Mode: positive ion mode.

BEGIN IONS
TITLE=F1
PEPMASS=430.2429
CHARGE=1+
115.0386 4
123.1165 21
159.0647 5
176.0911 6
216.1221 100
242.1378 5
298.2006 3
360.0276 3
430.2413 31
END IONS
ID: [M+H]+ of C21H35NO8; best candidate, uncertain: COC(=O)CCC(=O)OCCN1C(C)(C)CC(OC(=O)CCC(=O)OC)CC1(C)C. Class: Carboxylic acids and derivatives. Estimated probability 0.69. Elutes at 547 s.
Candidates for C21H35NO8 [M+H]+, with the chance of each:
  COC(=O)CCC(=O)OCCN1C(C)(C)CC(OC(=O)CCC(=O)OC)CC1(C)C (0.69)
  CC1(C)CC(OC(=O)CCCC(=O)O)CC(C)(C)N1CCOC(=O)CCCC(=O)O (in silico) (0.03)
  none of these (0.28)
Fragment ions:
  123.1165 C9H15+
  159.0647 C7H11O4+
  176.0911 C7H14NO4+
  216.1221 C10H18NO4+
  242.1378 C12H20NO4+
  430.2413 C21H36NO8+ (precursor)

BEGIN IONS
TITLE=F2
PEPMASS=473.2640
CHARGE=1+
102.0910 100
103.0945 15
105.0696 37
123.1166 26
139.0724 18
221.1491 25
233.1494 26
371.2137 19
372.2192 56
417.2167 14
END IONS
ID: Fragments with one fitting formula: 123.1166 C9H15+, 105.0696 C8H9+. No confident formula. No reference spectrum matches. Elutes at 553 s.

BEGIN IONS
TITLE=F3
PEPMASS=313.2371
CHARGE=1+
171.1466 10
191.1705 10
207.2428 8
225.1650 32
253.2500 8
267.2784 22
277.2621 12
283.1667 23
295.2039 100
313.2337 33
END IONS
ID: Tentative composition C18H33O4+. This scan alone may not settle the call. Some main peaks are unassigned, so the spectrum may be mixed. Elutes at 557 s.

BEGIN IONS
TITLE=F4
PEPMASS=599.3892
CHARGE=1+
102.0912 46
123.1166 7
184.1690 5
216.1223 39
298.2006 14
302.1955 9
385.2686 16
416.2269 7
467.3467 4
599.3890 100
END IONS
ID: Fragments with one fitting formula: 123.1166 C9H15+. Candidate ion formulas, none certain: C31H55N2O9+ (score 0.09, explains 100%). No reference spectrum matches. Elutes at 561 s.

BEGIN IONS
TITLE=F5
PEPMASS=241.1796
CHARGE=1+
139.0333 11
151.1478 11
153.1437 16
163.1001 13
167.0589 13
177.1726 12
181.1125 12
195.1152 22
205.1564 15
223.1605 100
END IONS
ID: The ion is C14H25O3+. This scan alone may not settle the call. Some main peaks are unassigned, so the spectrum may be mixed. Elutes at 566 s.

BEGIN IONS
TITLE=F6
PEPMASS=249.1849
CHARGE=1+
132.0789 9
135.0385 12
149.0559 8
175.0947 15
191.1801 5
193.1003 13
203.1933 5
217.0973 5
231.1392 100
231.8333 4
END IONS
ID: Tentative composition C16H25O2+. This scan alone may not settle the call. Some main peaks are unassigned, so the spectrum may be mixed. Elutes at 573 s.

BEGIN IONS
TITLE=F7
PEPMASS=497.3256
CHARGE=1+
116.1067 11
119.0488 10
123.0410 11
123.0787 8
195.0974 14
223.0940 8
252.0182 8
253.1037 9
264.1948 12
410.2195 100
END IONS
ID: No confident formula. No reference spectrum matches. Elutes at 577 s.

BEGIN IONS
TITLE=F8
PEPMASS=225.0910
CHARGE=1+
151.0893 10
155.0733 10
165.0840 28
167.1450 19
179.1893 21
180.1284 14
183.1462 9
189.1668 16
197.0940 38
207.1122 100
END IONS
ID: The ion is C15H13O2+. This scan alone may not settle the call. Some main peaks are unassigned, so the spectrum may be mixed. Elutes at 581 s.

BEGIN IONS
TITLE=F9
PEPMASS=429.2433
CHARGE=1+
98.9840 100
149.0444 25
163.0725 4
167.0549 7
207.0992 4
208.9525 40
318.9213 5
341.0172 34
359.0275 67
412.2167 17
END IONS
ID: Reads as siloxane background ion. Estimated probability 0.95. Elutes at 586 s.

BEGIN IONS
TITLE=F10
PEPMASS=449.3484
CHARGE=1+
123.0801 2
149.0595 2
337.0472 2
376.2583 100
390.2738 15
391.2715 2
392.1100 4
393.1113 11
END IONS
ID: Losses from the precursor: C3H9N to 390.2738. Candidate ion formulas, none certain: C25H45N4O3+ (score 0.40, explains 69%). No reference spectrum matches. Elutes at 603 s.

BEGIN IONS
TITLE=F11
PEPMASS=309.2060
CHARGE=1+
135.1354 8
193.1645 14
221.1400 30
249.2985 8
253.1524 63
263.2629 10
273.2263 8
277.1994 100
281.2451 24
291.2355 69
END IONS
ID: The ion is C18H29O4+. This scan alone may not settle the call. Some main peaks are unassigned, so the spectrum may be mixed. Elutes at 611 s.

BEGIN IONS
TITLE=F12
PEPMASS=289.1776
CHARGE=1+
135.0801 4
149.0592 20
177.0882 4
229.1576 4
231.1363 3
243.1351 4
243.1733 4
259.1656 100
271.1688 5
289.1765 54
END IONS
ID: Tentative composition C18H25O3+. This spectrum alone may not be enough to confirm it. Elutes at 612 s.

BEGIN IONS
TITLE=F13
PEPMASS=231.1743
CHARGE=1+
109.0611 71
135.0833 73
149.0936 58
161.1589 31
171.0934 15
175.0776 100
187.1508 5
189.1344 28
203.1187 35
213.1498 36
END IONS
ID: The ion is C16H23O+. This scan alone may not settle the call. Some main peaks are unassigned, so the spectrum may be mixed. Elutes at 618 s.

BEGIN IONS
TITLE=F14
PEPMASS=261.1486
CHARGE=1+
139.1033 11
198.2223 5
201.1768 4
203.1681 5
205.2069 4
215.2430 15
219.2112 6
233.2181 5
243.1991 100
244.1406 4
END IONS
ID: The ion is C16H21O3+. This scan alone may not settle the call. Some main peaks are unassigned, so the spectrum may be mixed. Elutes at 621 s.

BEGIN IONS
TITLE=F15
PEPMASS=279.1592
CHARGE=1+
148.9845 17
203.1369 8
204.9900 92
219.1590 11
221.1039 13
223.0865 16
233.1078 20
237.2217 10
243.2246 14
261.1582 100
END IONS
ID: The ion is C16H23O4+. This scan alone may not settle the call. Some main peaks are unassigned, so the spectrum may be mixed. Elutes at 624 s.

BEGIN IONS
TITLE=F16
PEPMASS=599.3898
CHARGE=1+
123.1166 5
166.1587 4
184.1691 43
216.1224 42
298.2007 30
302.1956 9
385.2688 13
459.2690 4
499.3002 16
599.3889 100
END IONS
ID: Fragments with one fitting formula: 166.1587 C11H20N+, 123.1166 C9H15+. No confident formula. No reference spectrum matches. Elutes at 624 s.

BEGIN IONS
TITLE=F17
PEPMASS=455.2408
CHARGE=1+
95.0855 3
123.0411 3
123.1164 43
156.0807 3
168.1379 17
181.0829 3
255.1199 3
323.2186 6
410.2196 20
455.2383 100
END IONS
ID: Losses from the precursor: CH3NO to 410.2196. Fragments with one fitting formula: 156.0807 C11H10N+, 123.1164 C9H15+, 95.0855 C7H11+. No confident formula. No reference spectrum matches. Elutes at 630 s.

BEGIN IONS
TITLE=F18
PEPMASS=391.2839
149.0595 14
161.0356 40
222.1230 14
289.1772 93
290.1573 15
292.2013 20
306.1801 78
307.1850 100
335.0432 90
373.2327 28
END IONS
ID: Tentative composition C24H39O4+. This scan alone may not settle the call. Elutes at 639 s.

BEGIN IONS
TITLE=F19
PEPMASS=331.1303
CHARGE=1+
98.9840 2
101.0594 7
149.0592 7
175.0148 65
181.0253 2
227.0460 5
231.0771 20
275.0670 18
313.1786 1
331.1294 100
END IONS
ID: Tentative composition C15H24O6P+. Estimated probability 0.50. Elutes at 645 s.
Candidates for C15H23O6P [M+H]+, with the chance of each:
  CCCCOP(=O)(OCC1(CO)COC1)Oc1ccccc1 (in silico) (0.15)
  none of these (0.85)
Fragment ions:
  101.0594 C5H9O2+
  149.0592 C9H9O2+
  175.0148 C6H8O4P+
  227.0460 C10H12O4P+
  231.0771 C10H16O4P+
  275.0670 C11H16O6P+ (loss of C4H8)
  331.1294 C15H24O6P+ (precursor)

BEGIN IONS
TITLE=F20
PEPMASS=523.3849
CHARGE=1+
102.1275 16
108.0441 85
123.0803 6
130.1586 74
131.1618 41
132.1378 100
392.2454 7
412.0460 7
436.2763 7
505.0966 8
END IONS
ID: Fragments with one fitting formula: 132.1378 C7H18NO+, 130.1586 C8H20N+, 102.1275 C6H16N+. No confident formula. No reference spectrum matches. Elutes at 670 s.

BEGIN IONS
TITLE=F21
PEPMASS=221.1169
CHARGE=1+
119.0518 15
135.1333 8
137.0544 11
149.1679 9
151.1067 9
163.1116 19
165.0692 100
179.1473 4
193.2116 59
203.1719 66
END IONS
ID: Tentative composition C13H17O3+. Some main peaks are unassigned, so the spectrum may be mixed. Elutes at 678 s.

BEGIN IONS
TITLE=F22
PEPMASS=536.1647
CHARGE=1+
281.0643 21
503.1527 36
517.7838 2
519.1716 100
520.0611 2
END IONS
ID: Reads as siloxane background ion. This scan alone may not settle the call. Estimated probability 0.93. Elutes at 680 s.

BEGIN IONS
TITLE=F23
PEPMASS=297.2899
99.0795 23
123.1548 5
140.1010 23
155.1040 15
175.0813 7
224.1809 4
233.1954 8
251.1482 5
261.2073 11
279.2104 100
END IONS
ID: The ion is C18H37N2O+. This scan alone may not settle the call. Some main peaks are unassigned, so the spectrum may be mixed. Elutes at 681 s.

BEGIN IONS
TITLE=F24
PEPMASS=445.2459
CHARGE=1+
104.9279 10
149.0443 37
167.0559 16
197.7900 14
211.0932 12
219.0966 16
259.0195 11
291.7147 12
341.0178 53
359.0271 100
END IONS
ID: Reads as siloxane background ion. Estimated probability 0.95. Elutes at 683 s.

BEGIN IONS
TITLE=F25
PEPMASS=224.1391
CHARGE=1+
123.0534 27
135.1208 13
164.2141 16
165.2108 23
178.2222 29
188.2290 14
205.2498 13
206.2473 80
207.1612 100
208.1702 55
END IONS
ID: The ion is C11H18N3O2+. This scan alone may not settle the call. Some main peaks are unassigned, so the spectrum may be mixed. Elutes at 698 s.

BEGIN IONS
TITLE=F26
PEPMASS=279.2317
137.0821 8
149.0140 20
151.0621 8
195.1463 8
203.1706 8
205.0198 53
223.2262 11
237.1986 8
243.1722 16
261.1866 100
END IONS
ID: The ion is C18H31O2+. This scan alone may not settle the call. Some main peaks are unassigned, so the spectrum may be mixed. Elutes at 705 s.

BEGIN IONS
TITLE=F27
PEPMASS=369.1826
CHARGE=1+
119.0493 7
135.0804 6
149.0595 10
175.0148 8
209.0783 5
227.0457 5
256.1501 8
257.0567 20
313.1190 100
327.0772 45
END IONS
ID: Tentative composition C21H25N2O4+. This scan alone may not settle the call. Estimated probability 0.64. Elutes at 710 s.
Fragment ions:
  119.0493 C8H7O+
  135.0804 C9H11O+
  149.0595 C9H9O2+
  227.0457 C12H7N2O3+
  257.0567 C13H9N2O4+
  313.1190 C17H17N2O4+ (loss of C4H8)

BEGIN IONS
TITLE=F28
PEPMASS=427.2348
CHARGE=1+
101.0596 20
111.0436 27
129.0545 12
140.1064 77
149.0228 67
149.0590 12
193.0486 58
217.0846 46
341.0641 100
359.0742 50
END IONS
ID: No confident formula. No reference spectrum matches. Elutes at 711 s.

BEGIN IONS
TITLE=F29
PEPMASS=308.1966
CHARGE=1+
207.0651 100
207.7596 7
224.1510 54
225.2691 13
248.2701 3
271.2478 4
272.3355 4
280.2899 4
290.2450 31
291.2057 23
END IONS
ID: Tentative composition C16H26N3O3+. Elutes at 721 s.

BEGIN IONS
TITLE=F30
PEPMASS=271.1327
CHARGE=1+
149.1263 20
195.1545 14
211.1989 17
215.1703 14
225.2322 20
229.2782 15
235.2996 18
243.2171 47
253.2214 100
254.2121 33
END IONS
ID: The ion is C17H19O3+. This scan alone may not settle the call. Elutes at 727 s.

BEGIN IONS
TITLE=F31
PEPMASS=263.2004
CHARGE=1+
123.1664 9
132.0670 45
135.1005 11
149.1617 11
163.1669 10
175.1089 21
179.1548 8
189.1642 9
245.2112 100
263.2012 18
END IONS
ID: Tentative composition C17H27O2+. This scan alone may not settle the call. Some main peaks are unassigned, so the spectrum may be mixed. Elutes at 734 s.

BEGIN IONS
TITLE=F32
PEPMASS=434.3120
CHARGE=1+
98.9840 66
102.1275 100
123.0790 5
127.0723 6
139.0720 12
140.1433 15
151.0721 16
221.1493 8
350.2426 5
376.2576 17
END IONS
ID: Fragments with one fitting formula: 140.1433 C9H18N+, 102.1275 C6H16N+. No confident formula. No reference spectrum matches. Elutes at 736 s.

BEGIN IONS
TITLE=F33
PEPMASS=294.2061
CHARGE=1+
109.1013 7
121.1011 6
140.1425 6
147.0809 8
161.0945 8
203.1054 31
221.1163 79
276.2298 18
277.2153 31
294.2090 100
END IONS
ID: Fragments with one fitting formula: 140.1425 C9H18N+, 121.1011 C9H13+, 109.1013 C8H13+. No confident formula. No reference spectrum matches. Elutes at 749 s.

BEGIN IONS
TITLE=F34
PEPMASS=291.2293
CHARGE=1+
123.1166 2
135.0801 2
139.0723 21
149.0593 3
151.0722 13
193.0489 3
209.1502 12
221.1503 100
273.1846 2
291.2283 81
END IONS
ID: Likely formula C17H32O2 ([M+Na]+, ion C17H32NaO2+). Another ion of the same compound would help confirm this. Estimated probability 0.74. Elutes at 753 s.
Fragment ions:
  139.0723 C6H12NaO2+
  151.0722 C7H12NaO2+
  209.1502 C11H22NaO2+ (loss of C6H10)
  221.1503 C12H22NaO2+ (loss of C5H10)
  291.2283 C17H32NaO2+ (precursor)

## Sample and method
Sample origin: Homo sapiens
Instrument: LTQ Orbitrap Velos
Study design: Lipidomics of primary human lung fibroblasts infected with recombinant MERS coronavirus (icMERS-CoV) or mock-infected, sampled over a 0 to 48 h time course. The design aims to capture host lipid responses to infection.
This injection: method: lipidomics LC-MS/MS, HSST3 column, positive mode; treatment: mock infection (control); material: primary lung fibroblasts; time: 12 h
Project: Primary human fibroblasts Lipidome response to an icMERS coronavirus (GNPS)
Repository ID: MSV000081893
